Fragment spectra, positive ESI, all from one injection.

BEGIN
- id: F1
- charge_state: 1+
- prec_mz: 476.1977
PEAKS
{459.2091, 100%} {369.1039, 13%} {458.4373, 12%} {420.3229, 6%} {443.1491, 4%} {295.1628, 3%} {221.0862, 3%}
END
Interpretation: Reads as siloxane background ion. A better scan would help confirm this. It comes off at 269 s.

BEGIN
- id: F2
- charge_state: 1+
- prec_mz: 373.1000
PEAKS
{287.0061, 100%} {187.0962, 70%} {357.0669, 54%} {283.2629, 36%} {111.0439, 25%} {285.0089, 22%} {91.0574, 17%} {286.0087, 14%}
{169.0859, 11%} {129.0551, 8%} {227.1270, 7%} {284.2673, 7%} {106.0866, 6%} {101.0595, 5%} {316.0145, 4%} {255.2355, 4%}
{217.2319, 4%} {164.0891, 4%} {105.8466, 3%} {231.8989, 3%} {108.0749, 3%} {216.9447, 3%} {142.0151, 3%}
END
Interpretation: By mass alone: 129.0551 C6H9O3+, 111.0439 C6H7O2+, 106.0866 C4H12NO2+. No formula scored well. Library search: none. It comes off at 9 s.

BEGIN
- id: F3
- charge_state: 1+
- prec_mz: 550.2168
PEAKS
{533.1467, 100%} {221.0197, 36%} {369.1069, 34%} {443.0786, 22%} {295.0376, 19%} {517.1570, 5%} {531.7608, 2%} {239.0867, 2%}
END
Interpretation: Reads as siloxane background ion. A better scan would help confirm this. It comes off at 221 s.

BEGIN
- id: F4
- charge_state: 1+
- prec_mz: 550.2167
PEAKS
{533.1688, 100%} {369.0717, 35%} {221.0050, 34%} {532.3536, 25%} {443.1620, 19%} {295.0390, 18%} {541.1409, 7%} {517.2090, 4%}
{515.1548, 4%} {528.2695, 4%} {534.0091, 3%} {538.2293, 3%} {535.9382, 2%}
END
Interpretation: Reads as siloxane background ion. A better scan would help confirm this. It comes off at 152 s.

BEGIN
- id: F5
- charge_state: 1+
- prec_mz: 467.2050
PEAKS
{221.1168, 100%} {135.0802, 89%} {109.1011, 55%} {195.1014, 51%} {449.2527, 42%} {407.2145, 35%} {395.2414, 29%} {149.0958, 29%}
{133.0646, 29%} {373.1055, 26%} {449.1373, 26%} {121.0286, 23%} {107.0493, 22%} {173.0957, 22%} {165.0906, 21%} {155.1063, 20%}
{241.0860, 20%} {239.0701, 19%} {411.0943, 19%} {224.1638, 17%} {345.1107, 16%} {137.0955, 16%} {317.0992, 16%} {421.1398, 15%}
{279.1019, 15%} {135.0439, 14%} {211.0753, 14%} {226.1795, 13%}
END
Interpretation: By mass alone: 135.0802 C9H11O+, 109.1011 C8H13+, 107.0493 C7H7O+. Candidate ion formulas, none certain: C27H31O7+ (score 0.41, explains 68%); C19H35N2O9S+ (score 0.12, explains 77%). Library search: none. It comes off at 569 s.

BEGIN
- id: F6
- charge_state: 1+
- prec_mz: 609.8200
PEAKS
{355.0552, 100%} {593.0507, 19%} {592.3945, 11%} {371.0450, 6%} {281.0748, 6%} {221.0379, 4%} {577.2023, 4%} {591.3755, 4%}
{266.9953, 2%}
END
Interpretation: Reads as siloxane background ion. A better scan would help confirm this. It comes off at 398 s.

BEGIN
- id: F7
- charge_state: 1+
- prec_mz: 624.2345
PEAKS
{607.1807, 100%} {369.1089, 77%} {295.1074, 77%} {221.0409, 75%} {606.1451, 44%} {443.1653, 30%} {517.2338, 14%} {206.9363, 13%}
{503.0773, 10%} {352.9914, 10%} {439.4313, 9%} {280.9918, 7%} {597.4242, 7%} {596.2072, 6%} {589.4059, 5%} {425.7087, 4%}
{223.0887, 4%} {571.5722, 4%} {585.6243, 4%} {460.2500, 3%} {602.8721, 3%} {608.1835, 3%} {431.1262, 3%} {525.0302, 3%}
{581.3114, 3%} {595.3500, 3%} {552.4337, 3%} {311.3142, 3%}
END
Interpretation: Reads as siloxane background ion. A better scan would help confirm this. It comes off at 214 s.

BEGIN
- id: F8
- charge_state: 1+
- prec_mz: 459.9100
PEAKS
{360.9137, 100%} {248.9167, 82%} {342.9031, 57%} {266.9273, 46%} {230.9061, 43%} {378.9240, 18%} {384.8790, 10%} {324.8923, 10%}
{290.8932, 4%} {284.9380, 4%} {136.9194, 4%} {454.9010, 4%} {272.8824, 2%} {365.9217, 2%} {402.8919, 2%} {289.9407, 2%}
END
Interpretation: Reads as inorganic or metal-containing ion. It comes off at 316 s.

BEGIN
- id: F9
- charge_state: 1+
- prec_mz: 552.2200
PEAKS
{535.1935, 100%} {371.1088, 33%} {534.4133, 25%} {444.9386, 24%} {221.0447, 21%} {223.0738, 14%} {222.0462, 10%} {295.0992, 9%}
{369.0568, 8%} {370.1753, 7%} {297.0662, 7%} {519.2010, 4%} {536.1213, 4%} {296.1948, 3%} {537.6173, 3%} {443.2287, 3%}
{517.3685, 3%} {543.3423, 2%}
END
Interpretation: Losses from the precursor: NH3 to 535.1935. Candidate ion formulas, none certain: C28H35NNaO9+ (score 0.21, explains 74%). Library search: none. It comes off at 208 s.

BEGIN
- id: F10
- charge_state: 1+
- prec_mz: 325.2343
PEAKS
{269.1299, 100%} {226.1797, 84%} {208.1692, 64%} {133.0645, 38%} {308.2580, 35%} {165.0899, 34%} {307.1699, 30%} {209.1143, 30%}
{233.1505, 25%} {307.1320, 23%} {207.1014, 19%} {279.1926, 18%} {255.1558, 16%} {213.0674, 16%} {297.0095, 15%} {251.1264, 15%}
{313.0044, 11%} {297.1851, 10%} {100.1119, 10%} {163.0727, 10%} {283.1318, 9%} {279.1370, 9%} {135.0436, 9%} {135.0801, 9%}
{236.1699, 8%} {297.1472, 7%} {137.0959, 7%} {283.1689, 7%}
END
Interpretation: Losses from the precursor: C2H6O to 279.1926. By mass alone: 100.1119 C6H14N+. No formula scored well. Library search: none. It comes off at 592 s.

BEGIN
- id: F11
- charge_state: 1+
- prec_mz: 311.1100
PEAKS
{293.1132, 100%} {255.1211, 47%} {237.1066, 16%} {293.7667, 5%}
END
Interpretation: Best ion formula, uncertain: C15H19O7+. A better scan would help confirm this. Some main peaks are unassigned, so the spectrum may be mixed. It comes off at 560 s.

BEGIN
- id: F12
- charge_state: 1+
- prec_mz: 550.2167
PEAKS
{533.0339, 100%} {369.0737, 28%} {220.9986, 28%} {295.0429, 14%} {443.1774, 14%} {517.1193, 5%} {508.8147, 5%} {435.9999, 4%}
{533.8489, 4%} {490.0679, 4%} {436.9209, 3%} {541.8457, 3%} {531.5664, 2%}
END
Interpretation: Reads as siloxane background ion. A better scan would help confirm this. It comes off at 359 s.

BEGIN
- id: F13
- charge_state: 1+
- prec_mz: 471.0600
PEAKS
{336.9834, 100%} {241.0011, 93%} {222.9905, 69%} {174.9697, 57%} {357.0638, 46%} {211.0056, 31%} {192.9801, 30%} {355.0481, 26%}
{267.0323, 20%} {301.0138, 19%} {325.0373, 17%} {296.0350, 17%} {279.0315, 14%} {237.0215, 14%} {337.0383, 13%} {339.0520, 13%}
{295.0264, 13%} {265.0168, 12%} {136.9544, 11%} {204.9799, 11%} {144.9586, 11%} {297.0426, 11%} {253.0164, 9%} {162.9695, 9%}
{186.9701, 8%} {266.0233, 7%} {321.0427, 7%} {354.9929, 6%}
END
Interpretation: Candidate ion formulas, none certain: C19H19O12S+ (score 0.28, explains 100%). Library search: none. It comes off at 366 s.

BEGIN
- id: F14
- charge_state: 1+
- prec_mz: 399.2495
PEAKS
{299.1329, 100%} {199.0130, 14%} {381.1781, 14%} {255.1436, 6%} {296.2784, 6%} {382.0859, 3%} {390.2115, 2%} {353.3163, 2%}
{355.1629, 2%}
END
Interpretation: Composition C18H40O7P+; not identified further. A better scan would help confirm this. Some main peaks are unassigned, so the spectrum may be mixed. It comes off at 44 s.

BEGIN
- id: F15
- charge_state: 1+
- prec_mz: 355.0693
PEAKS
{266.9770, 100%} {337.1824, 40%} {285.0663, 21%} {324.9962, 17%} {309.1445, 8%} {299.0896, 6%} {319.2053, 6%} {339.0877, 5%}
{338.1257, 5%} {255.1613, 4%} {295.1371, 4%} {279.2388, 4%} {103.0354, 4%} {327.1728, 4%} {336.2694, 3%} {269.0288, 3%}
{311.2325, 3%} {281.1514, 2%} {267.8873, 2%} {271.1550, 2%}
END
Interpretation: Reads as siloxane background ion. A better scan would help confirm this. It comes off at 513 s.

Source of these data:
Source: Homo sapiens
Acquired on: LTQ Orbitrap Velos
Preparation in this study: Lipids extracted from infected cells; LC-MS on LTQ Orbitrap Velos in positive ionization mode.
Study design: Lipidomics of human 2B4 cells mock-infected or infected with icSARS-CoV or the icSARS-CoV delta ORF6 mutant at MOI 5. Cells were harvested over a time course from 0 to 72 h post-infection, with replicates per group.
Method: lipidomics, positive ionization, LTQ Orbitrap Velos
Dose: MOI 5
Time: 36 h post-infection
Strain: 2B4
Material: cells
Treatment: icSARS-CoV delta ORF6 mutant infection
Study: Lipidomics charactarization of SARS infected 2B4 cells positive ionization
Tags: proteomics
Accession: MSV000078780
